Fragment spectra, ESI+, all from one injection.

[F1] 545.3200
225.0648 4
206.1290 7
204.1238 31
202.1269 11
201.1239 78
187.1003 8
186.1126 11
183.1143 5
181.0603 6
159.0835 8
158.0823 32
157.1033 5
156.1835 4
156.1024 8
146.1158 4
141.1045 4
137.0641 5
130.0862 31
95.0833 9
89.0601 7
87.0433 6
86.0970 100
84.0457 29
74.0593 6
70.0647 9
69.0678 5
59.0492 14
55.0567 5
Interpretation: Small ions: 89.0601 C4H9O2+, 87.0433 C4H7O2+, 86.0970 C5H12N+, 84.0457 C4H6NO+, 74.0593 C3H8NO+, 70.0647 C4H8N+, 59.0492 C3H7O+. Commonly read as 86.0970 (leucine or isoleucine immonium), 84.0457 (glutamate or glutamine fragment), though other structures fit. RT = 1.8 min

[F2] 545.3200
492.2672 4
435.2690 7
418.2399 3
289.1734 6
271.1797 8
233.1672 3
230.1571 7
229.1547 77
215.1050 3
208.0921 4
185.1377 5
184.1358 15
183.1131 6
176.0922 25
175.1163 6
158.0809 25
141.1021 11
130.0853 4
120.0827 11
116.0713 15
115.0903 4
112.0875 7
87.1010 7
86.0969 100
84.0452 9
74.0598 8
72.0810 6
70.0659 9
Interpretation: Small ions: 116.0713 C5H10NO2+, 86.0969 C5H12N+, 84.0452 C4H6NO+, 74.0598 C3H8NO+, 72.0810 C4H10N+, 70.0659 C4H8N+. Commonly read as 86.0969 (leucine or isoleucine immonium), though other structures fit. RT = 1.7 min

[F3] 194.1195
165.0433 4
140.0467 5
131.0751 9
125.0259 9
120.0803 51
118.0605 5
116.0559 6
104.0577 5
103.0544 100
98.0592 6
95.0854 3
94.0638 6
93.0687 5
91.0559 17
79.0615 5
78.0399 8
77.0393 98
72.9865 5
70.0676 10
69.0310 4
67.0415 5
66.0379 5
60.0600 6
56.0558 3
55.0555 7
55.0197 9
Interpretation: Small ions: 103.0544 C8H7+, 77.0393 C6H5+, 55.0555 C4H7+. RT = 1.9 min

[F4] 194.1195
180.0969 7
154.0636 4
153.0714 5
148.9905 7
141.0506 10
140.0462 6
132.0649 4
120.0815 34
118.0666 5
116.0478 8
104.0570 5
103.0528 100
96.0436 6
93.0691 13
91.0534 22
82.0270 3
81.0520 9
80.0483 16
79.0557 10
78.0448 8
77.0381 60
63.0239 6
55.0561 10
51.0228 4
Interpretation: Small ions: 120.0815 C8H10N+, 63.0239 C5H3+. Commonly read as 120.0815 (phenylalanine immonium), though other structures fit. RT = 1.9 min

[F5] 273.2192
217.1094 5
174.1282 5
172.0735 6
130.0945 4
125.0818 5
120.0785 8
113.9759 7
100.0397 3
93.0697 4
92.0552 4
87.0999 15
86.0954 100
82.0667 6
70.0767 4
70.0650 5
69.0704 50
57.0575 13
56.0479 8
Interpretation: Small ions: 70.0650 C4H8N+, 69.0704 C5H9+, 56.0479 C3H6N+. RT = 1.6 min

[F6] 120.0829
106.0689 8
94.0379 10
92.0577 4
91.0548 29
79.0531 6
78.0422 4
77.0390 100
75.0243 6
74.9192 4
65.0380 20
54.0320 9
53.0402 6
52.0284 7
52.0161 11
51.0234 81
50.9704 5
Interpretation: Small ions: 91.0548 C7H7+, 77.0390 C6H5+, 51.0234 C4H3+. Commonly read as 91.0548 (benzyl or tropylium), though other structures fit. RT = 1.7 min

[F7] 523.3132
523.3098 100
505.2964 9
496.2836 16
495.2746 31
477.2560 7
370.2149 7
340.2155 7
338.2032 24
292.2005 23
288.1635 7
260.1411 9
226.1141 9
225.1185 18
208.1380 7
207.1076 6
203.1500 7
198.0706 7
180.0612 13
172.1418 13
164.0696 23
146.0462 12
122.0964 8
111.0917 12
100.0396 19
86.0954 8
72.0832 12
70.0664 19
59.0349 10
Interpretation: Small ions: 122.0964 C8H12N+, 111.0917 C6H11N2+, 100.0396 C4H6NO2+, 86.0954 C5H12N+, 70.0664 C4H8N+. Commonly read as 86.0954 (leucine or isoleucine immonium), 70.0664 (proline immonium), though other structures fit. RT = 1.8 min

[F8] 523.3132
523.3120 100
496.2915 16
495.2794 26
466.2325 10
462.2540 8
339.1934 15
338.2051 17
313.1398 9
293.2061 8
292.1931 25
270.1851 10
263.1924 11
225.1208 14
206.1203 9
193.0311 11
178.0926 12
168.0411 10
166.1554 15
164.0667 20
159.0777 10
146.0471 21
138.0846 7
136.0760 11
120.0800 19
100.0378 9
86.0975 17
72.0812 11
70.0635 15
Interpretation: Small ions: 86.0975 C5H12N+, 72.0812 C4H10N+. Commonly read as 86.0975 (leucine or isoleucine immonium), though other structures fit. RT = 1.8 min

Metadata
Organism listed for the study: Marine sponges, algae and tunicates
Study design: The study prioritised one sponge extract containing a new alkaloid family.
Extract: n-BuOH partition of EtOH extract
Material: marine sponge n-BuOH extract
Method: UPLC-QTOF MS/MS, Agilent 6545
Project: Marine Specimens Lab
